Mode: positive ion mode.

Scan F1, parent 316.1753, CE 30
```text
97.0899: 54
102.0913: 74 (C5H12NO+)
111.0440: 100 (C6H7O2+)
189.1260: 60 (C13H17O+)
```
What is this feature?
Ion formula probably C15H26NO6+. Confidence 0.52. The spectrum may be mixed. tR 29.1 min.

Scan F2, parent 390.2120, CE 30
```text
55.9191: 54
74.0966: 54 (C4H12N+)
88.1118: 100 (C5H14N+)
91.9358: 48
101.0597: 86 (C5H9O2+)
169.0866: 75
```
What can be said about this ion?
Ion formula probably C18H32NO8+. Confidence 0.60. The spectrum may be mixed. tR 29.1 min.

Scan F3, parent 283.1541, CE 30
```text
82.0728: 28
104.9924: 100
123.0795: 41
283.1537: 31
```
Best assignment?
Ion formula C15H23O5+; adduct and structure open. Possibly formed in the source. Some main peaks are unassigned, so the spectrum may be mixed. The spectrum may be mixed. tR 29.1 min.

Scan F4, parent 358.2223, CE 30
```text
69.0419: 59
74.0961: 47 (C4H12N+)
88.1120: 100 (C5H14N+)
148.0374: 49
```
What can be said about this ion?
Ion formula probably C18H32NO6+. A better scan would help confirm this. Confidence 0.83. The spectrum may be mixed. tR 29.1 min.

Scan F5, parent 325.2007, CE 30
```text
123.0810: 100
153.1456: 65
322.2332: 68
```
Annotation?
Ion formula C18H29O5+; adduct and structure open. A better scan would help confirm this. The spectrum may be mixed. tR 29.1 min.

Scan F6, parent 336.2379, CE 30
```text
57.0335: 56 (C3H5O+)
79.9692: 52
97.0650: 76 (C6H9O+)
101.0594: 93 (C5H9O2+)
109.0641: 47 (C7H9O+)
115.0750: 73 (C6H11O2+)
123.0807: 100 (C8H11O+)
157.0889: 62 (C11H11N+•)
180.9999: 51
```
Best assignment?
Ion formula C16H34NO6+; adduct and structure open. A better scan would help confirm this. Confidence 0.95. The spectrum may be mixed. tR 29.1 min.

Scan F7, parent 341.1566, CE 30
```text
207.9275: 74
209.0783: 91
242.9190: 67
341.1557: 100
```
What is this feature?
Ion formula probably C15H26NaO7+. Another ion of the same compound would help confirm this. The spectrum may be mixed. tR 29.1 min.

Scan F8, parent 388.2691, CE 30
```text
88.1121: 100 (C5H14N+)
97.0647: 37 (C6H9O+)
109.0655: 23 (C7H9O+)
169.0838: 29
```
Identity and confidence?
Ion formula probably C20H38NO6+. A better scan would help confirm this. Confidence 0.77. The spectrum may be mixed. tR 29.1 min.

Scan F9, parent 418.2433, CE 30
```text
59.0603: 46
74.0964: 100 (C4H12N+)
88.1118: 86 (C5H14N+)
99.0444: 57 (C5H7O2+)
113.0599: 48 (C6H9O2+)
374.7539: 38
392.9400: 42
```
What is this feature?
Ion formula probably C20H36NO8+. Another ion of the same compound would help confirm this. Confidence 0.66. The spectrum may be mixed. tR 29.1 min.

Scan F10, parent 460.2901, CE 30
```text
87.9265: 56
88.1121: 100 (C5H14N+)
97.0644: 55 (C6H9O+)
99.9949: 52
179.8041: 46
```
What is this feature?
Ion formula probably C23H42NO8+. A better scan would help confirm this. Confidence 0.86. The spectrum may be mixed. tR 29.1 min.

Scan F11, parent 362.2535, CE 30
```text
74.0960: 37 (C4H12N+)
97.0646: 96 (C6H9O+)
99.0441: 100 (C5H7O2+)
101.0595: 55 (C5H9O2+)
104.9921: 53
115.1414: 35
157.0862: 51 (C8H13O3+)
323.0211: 34
```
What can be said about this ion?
Ion formula probably C18H36NO6+. Confidence 0.62. The spectrum may be mixed. tR 29.1 min.

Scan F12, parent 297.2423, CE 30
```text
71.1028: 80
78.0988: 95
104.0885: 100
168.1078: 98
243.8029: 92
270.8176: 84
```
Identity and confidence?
Ion formula C18H33O3+; adduct and structure open. A better scan would help confirm this. Some main peaks are unassigned, so the spectrum may be mixed. The spectrum may be mixed. tR 29.1 min.

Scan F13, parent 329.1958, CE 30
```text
79.0467: 82
111.0797: 82 (C7H11O+)
255.1221: 100 (C13H19O5+)
282.1055: 73
```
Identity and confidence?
Ion formula probably C17H29O6+. Another ion of the same compound would help confirm this. Confidence 0.72. The spectrum may be mixed. tR 29.2 min.

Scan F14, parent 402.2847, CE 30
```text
59.0602: 54
77.9176: 39
88.1115: 100 (C5H14N+)
101.0240: 46 (C4H5O3+)
147.1163: 44 (C11H15+)
291.9162: 43
365.7252: 42
```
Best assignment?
Ion formula probably C21H40NO6+. Confidence 0.58. The spectrum may be mixed. tR 29.2 min.

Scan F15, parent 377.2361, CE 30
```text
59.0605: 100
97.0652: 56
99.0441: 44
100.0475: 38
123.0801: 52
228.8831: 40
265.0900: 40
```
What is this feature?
Ion formula probably C18H34NO7+. The selected precursor is its M+1 isotope peak. The spectrum may be mixed. tR 29.2 min.

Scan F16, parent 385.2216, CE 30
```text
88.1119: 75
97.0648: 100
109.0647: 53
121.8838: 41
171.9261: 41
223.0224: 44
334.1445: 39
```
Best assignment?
Ion formula probably C20H33O7+. Another ion of the same compound would help confirm this. Some main peaks are unassigned, so the spectrum may be mixed. The spectrum may be mixed. tR 29.2 min.

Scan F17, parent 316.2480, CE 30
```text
81.9319: 56
102.0920: 74 (C5H12NO+)
111.0440: 100 (C6H7O2+)
```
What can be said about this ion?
Ion formula probably C17H34NO4+. Confidence 0.62. The spectrum may be mixed. tR 29.2 min.

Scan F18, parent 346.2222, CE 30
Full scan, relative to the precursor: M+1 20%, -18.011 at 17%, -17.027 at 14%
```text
57.0412: 49
58.9759: 55
74.0963: 51 (C4H12N+)
88.1119: 100 (C5H14N+)
96.1336: 45
97.0648: 48 (C6H9O+)
99.0438: 63 (C5H7O2+)
123.0803: 54 (C8H11O+)
182.7781: 43
```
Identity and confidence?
Ion formula probably C17H32NO6+. Confidence 0.65. tR 29.2 min.

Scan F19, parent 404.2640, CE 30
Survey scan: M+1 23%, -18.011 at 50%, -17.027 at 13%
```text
60.0804: 29 (C3H10N+)
88.1121: 100 (C5H14N+)
97.0652: 36 (C6H9O+)
157.0863: 37 (C8H13O3+)
```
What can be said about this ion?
Ion formula probably C20H38NO7+. Confidence 0.90. tR 29.2 min.

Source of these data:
Species: Caenorhabditis elegans
Instrument: Thermo Orbitrap ID-X Tribrid
Run details: method: positive mode lipidomics, C18; time: day 1 adult; genotype: wild type; medium: NGM plates with OP50, 51 mM NaCl; material: whole worms (day 1 adults); sample source: C.Elegans tissue
Project: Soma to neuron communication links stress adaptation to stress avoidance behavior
